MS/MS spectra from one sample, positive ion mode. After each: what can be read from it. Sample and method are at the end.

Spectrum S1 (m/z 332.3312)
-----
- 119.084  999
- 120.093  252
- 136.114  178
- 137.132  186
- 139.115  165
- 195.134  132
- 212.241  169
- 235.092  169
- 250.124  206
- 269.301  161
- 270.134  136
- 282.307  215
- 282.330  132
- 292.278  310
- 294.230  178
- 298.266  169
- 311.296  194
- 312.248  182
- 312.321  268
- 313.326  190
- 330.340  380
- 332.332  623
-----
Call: Best ion formula, uncertain: C23H42N+. A better scan would help confirm this. Some main peaks are unassigned, so the spectrum may be mixed. Observed at 6.2 min.

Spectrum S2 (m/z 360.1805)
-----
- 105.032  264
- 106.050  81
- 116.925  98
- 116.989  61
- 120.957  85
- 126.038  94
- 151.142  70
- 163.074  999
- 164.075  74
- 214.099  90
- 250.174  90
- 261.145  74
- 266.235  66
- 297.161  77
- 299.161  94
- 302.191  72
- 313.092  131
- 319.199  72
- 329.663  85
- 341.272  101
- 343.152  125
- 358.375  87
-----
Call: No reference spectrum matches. Ranked ion formulas (unconfirmed): C15H26N3O7+ (score 0.17, explains 49%). Precursor loses NH3 to 343.152. Low-mass fragments fit 106.050 C3H8NO3+. Observed at 6.2 min.

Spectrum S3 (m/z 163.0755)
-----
- 105.033  956 (C7H5O+ (C3H6O lost))
- 125.993  114
- 135.968  86
- 163.075  999 (C10H11O2+ precursor)
-----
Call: Best ion formula, uncertain: C10H11O2+. A better scan would help confirm this. Confidence 0.79. Observed at 6.2 min.
Structure candidates, most likely first: 0.27 Allyl benzoate, C=CCOC(=O)c1ccccc1 as [M+H]+ | 0.08 Benzoylacetone, CC(=O)CC(=O)c1ccccc1 as [M+H]+ | 0.04 3-hydroxypropyl benzoate, O=C(OCCCO)c1ccccc1 as [M+H-H2O]+ | 0.61 something else

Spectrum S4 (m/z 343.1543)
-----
- 77.929  24
- 85.103  21
- 91.059  24
- 92.037  21
- 96.013  21
- 105.034  240 (C7H5O+)
- 106.038  40
- 124.125  22
- 151.923  22
- 162.949  22
- 163.076  999 (C10H11O2+)
- 164.078  106
- 240.231  20
- 324.326  20
- 332.196  28
-----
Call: Best ion formula, uncertain: C20H23O5+. A better scan would help confirm this. Confidence 0.54. Observed at 6.2 min.
Structure candidates for C20H22O5 [M+H]+, most likely first: 0.25 Di(propylene glycol) dibenzoate, CC(COCC(C)OC(=O)c1ccccc1)OC(=O)c1ccccc1 | 0.11 2-(2-benzoyloxypropoxy)propyl benzoate, CC(COC(=O)c1ccccc1)OCC(C)OC(=O)c1ccccc1 | 0.04 3-(3-benzoyloxypropoxy)propyl benzoate, O=C(OCCCOCCCOC(=O)c1ccccc1)c1ccccc1 | 0.60 something else

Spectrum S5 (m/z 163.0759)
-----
- 99.961  95
- 105.033  722 (C7H5O+ (C3H6O lost))
- 106.035  224
- 121.099  91
- 135.091  91
- 145.953  79
- 163.076  999 (C10H11O2+ precursor)
-----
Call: Best ion formula, uncertain: C10H11O2+. Confidence 0.62. Observed at 6.2 min.
Structure candidates for C10H10O2 [M+H]+, most likely first: 0.29 Benzoylacetone, CC(=O)CC(=O)c1ccccc1 | 0.05 Allyl benzoate, C=CCOC(=O)c1ccccc1 | 0.66 something else

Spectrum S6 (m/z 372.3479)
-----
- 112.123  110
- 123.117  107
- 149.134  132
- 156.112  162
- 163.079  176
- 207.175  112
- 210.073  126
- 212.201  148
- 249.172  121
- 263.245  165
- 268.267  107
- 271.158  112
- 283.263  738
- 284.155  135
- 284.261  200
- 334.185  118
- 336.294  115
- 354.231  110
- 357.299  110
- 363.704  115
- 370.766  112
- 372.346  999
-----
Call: Best ion formula, uncertain: C22H46NO3+. A better scan would help confirm this. Observed at 6.2 min.

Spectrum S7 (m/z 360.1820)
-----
- 105.034  75 (C7H5O+)
- 106.046  94
- 119.935  94
- 163.031  92
- 163.075  999 (C10H11O2+)
- 164.077  269
- 169.126  81
- 173.130  79
- 197.114  90
- 199.987  81
- 205.079  129
- 245.067  92
- 251.173  85
- 256.146  98
- 270.121  131
- 273.238  69
- 297.192  112
- 299.170  71
- 300.131  106
- 339.163  73
- 343.259  129
- 358.375  87
-----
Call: Best ion formula, uncertain: C20H26NO5+. This ion alone may not settle the call. Confidence 0.56. Observed at 6.2 min.

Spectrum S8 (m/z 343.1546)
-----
- 105.034  276 (C7H5O+)
- 130.937  21
- 135.047  22
- 160.088  21
- 163.076  999 (C10H11O2+)
- 164.078  148
- 164.125  21
- 200.156  24
-----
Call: [M+H]+ of C20H22O5; a weak lead is Di(propylene glycol) dibenzoate, CC(COCC(C)OC(=O)c1ccccc1)OC(=O)c1ccccc1 or something close to it. A better scan would help confirm this. Confidence 0.55. Observed at 6.2 min.
Structure candidates for C20H22O5 [M+H]+, most likely first: 0.36 Di(propylene glycol) dibenzoate, CC(COCC(C)OC(=O)c1ccccc1)OC(=O)c1ccccc1 | 0.15 2-(2-benzoyloxypropoxy)propyl benzoate, CC(COC(=O)c1ccccc1)OCC(C)OC(=O)c1ccccc1 | 0.05 3-(3-benzoyloxypropoxy)propyl benzoate, O=C(OCCCOCCCOC(=O)c1ccccc1)c1ccccc1 | 0.44 something else

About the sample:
Organism or sample type: Homo sapiens
Instrument: maXis
Method: C18 reverse phase, ESI positive, maXis
Extract: ethanol-water (1:1)
Clinical group: healthy
Material: hand skin swab
Dataset: Trace detection of skin molecules on objects Volunteers 1-11 MS/MS Data
Repository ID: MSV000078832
